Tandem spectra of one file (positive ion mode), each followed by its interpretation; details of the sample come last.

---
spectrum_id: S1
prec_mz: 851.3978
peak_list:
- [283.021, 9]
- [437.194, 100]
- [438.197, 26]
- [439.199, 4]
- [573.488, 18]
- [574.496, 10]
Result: Best ion formula, uncertain: C48H60NaO12+. Estimated probability 0.73. RT = 6.3 min.
Fragment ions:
- 283.021 C13H8NaO6+

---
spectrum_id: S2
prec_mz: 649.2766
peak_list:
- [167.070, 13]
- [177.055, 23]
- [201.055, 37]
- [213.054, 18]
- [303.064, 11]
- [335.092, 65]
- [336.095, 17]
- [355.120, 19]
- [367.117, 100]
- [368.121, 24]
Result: C35H41N2O10+; most likely C35H40N2O10 as [M+H]+. No structure assigned. Estimated probability 0.84. RT = 4.9 min.
Fragment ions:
- 167.070 C9H11O3+
- 177.055 C10H9O3+
- 201.055 C12H9O3+
- 213.054 C13H9O3+
- 335.092 C20H15O5+
- 355.120 C23H17NO3+•
- 367.117 C21H19O6+
Chance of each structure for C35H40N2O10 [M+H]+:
- COc1cc(C=CC(=O)NCCCCNC(=O)C=Cc2cc(OC)c3c(c2)C(CO)C(c2cc(OC)c(O)c(OC)c2)O3)ccc1O (in silico) 0.10
- something else 0.90

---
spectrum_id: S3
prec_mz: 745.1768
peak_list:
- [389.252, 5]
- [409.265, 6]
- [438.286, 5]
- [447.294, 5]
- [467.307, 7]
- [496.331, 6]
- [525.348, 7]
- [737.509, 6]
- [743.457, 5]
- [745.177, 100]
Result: No confident match or formula. RT = 12.9 min

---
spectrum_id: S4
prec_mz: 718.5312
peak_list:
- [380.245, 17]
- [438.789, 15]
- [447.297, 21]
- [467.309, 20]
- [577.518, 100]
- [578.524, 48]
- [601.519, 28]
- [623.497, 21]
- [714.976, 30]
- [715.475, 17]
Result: Best ion formula, uncertain: C35H76NO13+. This spectrum alone may not be enough to confirm it. RT = 12.5 min

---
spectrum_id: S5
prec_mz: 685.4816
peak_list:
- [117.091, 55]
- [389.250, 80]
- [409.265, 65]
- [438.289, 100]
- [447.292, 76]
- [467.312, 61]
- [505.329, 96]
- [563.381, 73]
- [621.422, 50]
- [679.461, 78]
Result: Small ions: 117.091 C6H13O2+. RT = 11.9 min

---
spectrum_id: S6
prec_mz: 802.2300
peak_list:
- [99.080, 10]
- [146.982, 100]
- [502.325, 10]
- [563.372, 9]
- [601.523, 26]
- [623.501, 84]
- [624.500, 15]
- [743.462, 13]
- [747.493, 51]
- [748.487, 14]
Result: Unassigned. RT = 12.5 min

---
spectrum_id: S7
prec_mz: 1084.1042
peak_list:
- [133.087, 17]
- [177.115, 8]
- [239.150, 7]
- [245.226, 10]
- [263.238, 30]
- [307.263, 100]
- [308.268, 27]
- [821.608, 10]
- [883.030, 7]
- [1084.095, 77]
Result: Small ions: 133.087 C6H13O3+. Possible markers: 133.087 (polyethylene glycol unit). RT = 13.0 min

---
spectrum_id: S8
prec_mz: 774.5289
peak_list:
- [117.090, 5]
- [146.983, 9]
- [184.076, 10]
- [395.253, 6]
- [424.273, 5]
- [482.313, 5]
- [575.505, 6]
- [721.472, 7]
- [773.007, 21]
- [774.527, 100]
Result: Best ion formula, uncertain: C41H77NO10P+. RT = 12.7 min

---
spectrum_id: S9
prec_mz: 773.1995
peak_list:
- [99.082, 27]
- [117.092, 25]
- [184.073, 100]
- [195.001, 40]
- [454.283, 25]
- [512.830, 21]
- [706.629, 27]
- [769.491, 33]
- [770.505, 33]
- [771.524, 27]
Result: Small ions: 117.092 C6H13O2+. RT = 11.5 min

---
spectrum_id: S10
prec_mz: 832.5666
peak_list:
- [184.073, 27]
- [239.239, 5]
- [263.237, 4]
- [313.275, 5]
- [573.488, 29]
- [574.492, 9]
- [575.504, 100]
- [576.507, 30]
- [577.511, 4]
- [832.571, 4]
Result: Best ion formula, uncertain: C44H83NO11P+. Estimated probability 0.60. RT = 7.8 min.
Fragment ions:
- 184.073 C5H15NO4P+
- 263.237 C18H31O+
- 313.275 C19H37O3+
- 573.488 C37H65O4+
- 575.504 C37H67O4+
- 832.571 C44H83NO11P+ (precursor)

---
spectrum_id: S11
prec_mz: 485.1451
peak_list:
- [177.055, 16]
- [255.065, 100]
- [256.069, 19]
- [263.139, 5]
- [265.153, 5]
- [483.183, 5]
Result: C25H25O10+; most likely C25H24O10 as [M+H]+. No structure assigned. Likely class: Isoflavonoids. Estimated probability 0.82. RT = 4.4 min.
Fragment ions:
- 177.055 C10H9O3+
- 255.065 C15H11O4+
Chance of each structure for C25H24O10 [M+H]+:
- CC=CC(=O)OCC1OC(Oc2ccc3c(=O)c(-c4ccc(O)cc4)coc3c2)C(O)C(O)C1O (in silico) 0.21
- something else 0.79

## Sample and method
Source given for the study: food metagenome
Acquired on: maXis
Study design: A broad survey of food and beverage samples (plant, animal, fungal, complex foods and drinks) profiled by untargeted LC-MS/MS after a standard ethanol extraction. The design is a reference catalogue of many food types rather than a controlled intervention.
Extract: ethanol-water (19:1)
Material: Grain_mixtures_zoo_foods_soy_base
Setting: solid material, frozen
Method: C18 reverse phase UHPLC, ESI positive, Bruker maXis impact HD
Food category: food_source_plant
Data set: GFOP - Food - Beverage - Data set 1
Accession: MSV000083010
